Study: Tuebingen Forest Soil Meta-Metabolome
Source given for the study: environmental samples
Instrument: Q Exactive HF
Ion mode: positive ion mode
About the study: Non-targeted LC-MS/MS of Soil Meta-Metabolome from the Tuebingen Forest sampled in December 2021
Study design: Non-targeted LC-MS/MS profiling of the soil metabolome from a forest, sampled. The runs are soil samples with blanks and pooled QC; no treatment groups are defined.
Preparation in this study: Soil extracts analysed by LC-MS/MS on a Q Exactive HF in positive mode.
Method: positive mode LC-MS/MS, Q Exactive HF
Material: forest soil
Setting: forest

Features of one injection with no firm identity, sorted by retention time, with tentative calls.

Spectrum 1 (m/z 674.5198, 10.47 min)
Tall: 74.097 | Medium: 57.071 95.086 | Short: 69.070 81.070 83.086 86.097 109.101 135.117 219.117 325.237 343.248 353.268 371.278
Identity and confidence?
By mass alone: 109.101 C8H13+, 95.086 C7H11+, 83.086 C6H11+. No confident formula. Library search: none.

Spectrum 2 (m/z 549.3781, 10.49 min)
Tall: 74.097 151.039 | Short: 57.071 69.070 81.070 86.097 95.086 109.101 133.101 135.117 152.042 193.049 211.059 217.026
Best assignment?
Tentative composition C32H53O7+.
Assigned peaks: 211.059: C10H11O5+; 193.049: C10H9O4+; 151.039: C8H7O3+; 109.101: C8H13+; 95.086: C7H11+; 81.070: C6H9+; 69.070: C5H9+; 57.071: C4H9+

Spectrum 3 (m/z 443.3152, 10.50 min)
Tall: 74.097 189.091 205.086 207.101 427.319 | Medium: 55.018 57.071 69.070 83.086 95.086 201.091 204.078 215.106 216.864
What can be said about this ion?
Tentative composition C28H43O4+.
Assigned peaks: 215.106: C14H15O2+; 207.101: C12H15O3+; 205.086: C12H13O3+; 204.078: C12H12O3+•; 201.091: C13H13O2+; 189.091: C12H13O2+; 95.086: C7H11+; 83.086: C6H11+; 69.070: C5H9+; 57.071: C4H9+; 55.018: C3H3O+

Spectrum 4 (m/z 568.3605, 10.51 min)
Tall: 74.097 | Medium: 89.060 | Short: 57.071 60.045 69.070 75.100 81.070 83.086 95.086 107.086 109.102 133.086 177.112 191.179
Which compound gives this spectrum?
Tentative composition C32H51NNaO6+. Another ion of the same compound would help confirm this.
Assigned peaks: 191.179: C14H23+; 109.102: C8H13+; 95.086: C7H11+; 81.070: C6H9+; 74.097: C4H12N+; 69.070: C5H9+; 57.071: C4H9+

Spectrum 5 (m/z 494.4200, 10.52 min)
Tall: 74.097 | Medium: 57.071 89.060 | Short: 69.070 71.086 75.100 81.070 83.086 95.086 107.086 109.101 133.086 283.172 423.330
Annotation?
Tentative composition C30H56NO4+.
Assigned peaks: 95.086: C7H11+; 81.070: C6H9+; 74.097: C4H12N+; 69.070: C5H9+; 57.071: C4H9+

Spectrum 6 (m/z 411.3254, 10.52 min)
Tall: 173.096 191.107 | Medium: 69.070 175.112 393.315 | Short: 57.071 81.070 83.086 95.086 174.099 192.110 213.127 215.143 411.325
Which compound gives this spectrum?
C28H43O2+; most likely C28H42O2 as [M+H]+. No structure assigned.
Assigned peaks: 411.325: C28H43O2+ precursor; 393.315: C28H41O+ loss of H2O; 215.143: C15H19O+ loss of C13H24O; 213.127: C15H17O+ loss of C13H26O; 191.107: C12H15O2+; 175.112: C12H15O+; 173.096: C12H13O+; 95.086: C7H11+; 83.086: C6H11+; 81.070: C6H9+; 69.070: C5H9+; 57.071: C4H9+
Candidates, with the chance of each: CC(C)C(C)C=CC(C)C1CCC2C3=C(CCC21C)C1(C)CCC(O)CC1=CC3=O as [M+H]+ 0.44; Ergosterol peroxide, CC(C)C(C)C=CC(C)C1CCC2C1(C)CCC1C23C=CC2(CC(O)CCC12C)OO3 as [M+H-H2O]+ 0.04; something else 0.52

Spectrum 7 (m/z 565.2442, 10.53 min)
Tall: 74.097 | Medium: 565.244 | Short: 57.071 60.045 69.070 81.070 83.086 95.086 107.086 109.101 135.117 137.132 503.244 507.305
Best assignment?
By mass alone: 137.132 C10H17+, 109.101 C8H13+, 107.086 C8H11+, 95.086 C7H11+. No confident formula. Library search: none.

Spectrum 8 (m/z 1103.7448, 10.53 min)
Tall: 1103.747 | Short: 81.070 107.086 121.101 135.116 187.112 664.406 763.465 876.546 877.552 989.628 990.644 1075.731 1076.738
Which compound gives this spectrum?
Precursor loses HCN to 1076.738. By mass alone: 107.086 C8H11+, 81.070 C6H9+. No confident formula. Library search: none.

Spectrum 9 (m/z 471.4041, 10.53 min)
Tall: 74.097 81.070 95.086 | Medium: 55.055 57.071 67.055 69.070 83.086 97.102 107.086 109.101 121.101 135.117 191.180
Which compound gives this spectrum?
Tentative composition C28H55O5+. Another ion of the same compound would help confirm this.
Assigned peaks: 191.180: C14H23+; 109.101: C8H13+; 107.086: C8H11+; 97.102: C7H13+; 95.086: C7H11+; 83.086: C6H11+; 81.070: C6H9+; 69.070: C5H9+; 67.055: C5H7+; 57.071: C4H9+; 55.055: C4H7+

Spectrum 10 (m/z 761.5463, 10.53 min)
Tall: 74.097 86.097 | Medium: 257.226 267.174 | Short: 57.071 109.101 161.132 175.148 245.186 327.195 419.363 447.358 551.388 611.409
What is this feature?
By mass alone: 161.132 C12H17+, 109.101 C8H13+, 86.097 C5H12N+. Often a marker: 86.097 (leucine or isoleucine immonium); isomers are possible. No confident formula. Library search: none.

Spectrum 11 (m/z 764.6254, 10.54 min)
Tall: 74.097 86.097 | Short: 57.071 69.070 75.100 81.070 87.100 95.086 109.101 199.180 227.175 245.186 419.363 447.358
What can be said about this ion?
By mass alone: 95.086 C7H11+, 86.097 C5H12N+. Often a marker: 86.097 (leucine or isoleucine immonium); isomers are possible. No confident formula. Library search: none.

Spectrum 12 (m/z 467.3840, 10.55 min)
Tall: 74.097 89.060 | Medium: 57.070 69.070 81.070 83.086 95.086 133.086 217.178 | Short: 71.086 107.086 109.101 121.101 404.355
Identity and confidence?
By mass alone: 109.101 C8H13+, 107.086 C8H11+, 95.086 C7H11+, 89.060 C4H9O2+, 83.086 C6H11+, 71.086 C5H11+. Often a marker: 89.060 (polyethylene glycol unit); isomers are possible. No confident formula. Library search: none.

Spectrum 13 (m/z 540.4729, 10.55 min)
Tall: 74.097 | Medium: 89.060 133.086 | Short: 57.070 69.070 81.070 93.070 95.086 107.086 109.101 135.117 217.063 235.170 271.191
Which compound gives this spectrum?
By mass alone: 109.101 C8H13+, 107.086 C8H11+, 95.086 C7H11+, 93.070 C7H9+, 89.060 C4H9O2+, 81.070 C6H9+. Often a marker: 89.060 (polyethylene glycol unit); isomers are possible. No confident formula. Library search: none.

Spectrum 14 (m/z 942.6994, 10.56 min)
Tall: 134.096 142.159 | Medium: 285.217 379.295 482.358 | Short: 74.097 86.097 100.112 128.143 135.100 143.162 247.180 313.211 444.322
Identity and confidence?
By mass alone: 142.159 C9H20N+, 134.096 C9H12N+, 128.143 C8H18N+, 100.112 C6H14N+, 86.097 C5H12N+. No confident formula. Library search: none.

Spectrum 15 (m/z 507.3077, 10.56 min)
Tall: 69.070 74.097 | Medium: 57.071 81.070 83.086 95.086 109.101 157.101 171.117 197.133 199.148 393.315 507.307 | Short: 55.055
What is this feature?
By mass alone: 171.117 C13H15+, 157.101 C12H13+, 109.101 C8H13+, 95.086 C7H11+, 83.086 C6H11+, 81.070 C6H9+. No confident formula. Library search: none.

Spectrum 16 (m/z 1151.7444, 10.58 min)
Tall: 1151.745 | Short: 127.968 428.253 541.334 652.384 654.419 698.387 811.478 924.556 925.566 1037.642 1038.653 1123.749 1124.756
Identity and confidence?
Precursor loses CO to 1123.749. No confident formula. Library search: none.

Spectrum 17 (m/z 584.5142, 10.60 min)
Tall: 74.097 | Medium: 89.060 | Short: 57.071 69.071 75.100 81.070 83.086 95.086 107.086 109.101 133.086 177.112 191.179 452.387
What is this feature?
By mass alone: 109.101 C8H13+, 95.086 C7H11+, 89.060 C4H9O2+, 81.070 C6H9+. Often a marker: 89.060 (polyethylene glycol unit); isomers are possible. No confident formula. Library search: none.

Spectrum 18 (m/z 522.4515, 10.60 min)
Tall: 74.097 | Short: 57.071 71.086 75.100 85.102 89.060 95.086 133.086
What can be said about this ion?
Tentative composition C32H60NO4+. Another ion of the same compound would help confirm this.
Assigned peaks: 74.097: C4H12N+; 57.071: C4H9+

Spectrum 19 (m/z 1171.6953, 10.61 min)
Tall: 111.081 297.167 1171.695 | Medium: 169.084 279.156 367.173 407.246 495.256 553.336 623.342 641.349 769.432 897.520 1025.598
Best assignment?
By mass alone: 111.081 C7H11O+. No confident formula. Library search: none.

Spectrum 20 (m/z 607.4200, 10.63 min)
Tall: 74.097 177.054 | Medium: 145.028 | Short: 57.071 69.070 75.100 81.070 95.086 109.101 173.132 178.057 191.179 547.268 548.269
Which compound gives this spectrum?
By mass alone: 109.101 C8H13+, 95.086 C7H11+, 81.070 C6H9+. No confident formula. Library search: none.

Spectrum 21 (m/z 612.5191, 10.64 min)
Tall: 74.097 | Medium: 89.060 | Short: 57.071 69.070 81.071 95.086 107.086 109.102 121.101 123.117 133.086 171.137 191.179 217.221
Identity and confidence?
By mass alone: 109.102 C8H13+, 95.086 C7H11+, 89.060 C4H9O2+. Often a marker: 89.060 (polyethylene glycol unit); isomers are possible. No confident formula. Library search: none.

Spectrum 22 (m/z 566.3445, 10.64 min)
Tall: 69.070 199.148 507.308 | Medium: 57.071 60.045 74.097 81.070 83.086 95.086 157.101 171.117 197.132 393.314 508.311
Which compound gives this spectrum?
By mass alone: 171.117 C13H15+, 157.101 C12H13+, 95.086 C7H11+, 83.086 C6H11+. No confident formula. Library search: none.

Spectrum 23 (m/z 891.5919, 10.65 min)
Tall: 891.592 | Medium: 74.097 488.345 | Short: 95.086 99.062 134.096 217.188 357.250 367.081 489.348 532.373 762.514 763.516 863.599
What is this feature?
Precursor loses CO to 863.599. By mass alone: 134.096 C9H12N+, 95.086 C7H11+. No confident formula. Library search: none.

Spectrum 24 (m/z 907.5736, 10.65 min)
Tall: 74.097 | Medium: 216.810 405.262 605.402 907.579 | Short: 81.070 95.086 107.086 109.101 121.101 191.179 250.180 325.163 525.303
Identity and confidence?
By mass alone: 109.101 C8H13+, 107.086 C8H11+, 95.086 C7H11+. No confident formula. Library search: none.

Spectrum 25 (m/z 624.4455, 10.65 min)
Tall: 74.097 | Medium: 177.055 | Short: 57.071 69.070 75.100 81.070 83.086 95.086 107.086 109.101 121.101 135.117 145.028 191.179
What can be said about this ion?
Tentative composition C35H62NO8+. This spectrum alone may not be enough to confirm it.
Assigned peaks: 191.179: C14H23+; 177.055: C10H9O3+; 145.028: C9H5O2+; 109.101: C8H13+; 95.086: C7H11+; 81.070: C6H9+; 69.070: C5H9+; 57.071: C4H9+

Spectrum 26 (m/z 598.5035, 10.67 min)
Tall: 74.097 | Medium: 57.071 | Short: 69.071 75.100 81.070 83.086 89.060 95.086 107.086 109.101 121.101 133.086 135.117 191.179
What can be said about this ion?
Tentative composition C35H68NO6+.
Assigned peaks: 191.179: C14H23+; 109.101: C8H13+; 107.086: C8H11+; 95.086: C7H11+; 83.086: C6H11+; 81.070: C6H9+; 69.071: C5H9+; 57.071: C4H9+

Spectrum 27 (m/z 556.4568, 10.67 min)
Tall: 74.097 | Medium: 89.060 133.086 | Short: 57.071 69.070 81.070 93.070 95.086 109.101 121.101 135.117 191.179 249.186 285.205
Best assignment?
Tentative composition C32H62NO6+. This spectrum alone may not be enough to confirm it.
Assigned peaks: 249.186: C16H25O2+; 191.179: C14H23+; 109.101: C8H13+; 95.086: C7H11+; 93.070: C7H9+; 81.070: C6H9+; 74.097: C4H12N+; 69.070: C5H9+; 57.071: C4H9+

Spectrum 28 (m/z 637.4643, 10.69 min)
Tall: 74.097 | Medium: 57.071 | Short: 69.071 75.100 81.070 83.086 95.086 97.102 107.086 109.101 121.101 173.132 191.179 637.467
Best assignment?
By mass alone: 109.101 C8H13+, 97.102 C7H13+, 95.086 C7H11+, 83.086 C6H11+, 81.070 C6H9+. No confident formula. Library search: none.

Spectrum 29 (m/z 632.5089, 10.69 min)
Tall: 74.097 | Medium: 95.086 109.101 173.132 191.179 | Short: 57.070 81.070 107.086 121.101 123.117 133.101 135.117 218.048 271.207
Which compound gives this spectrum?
By mass alone: 109.101 C8H13+, 107.086 C8H11+, 95.086 C7H11+. No confident formula. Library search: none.
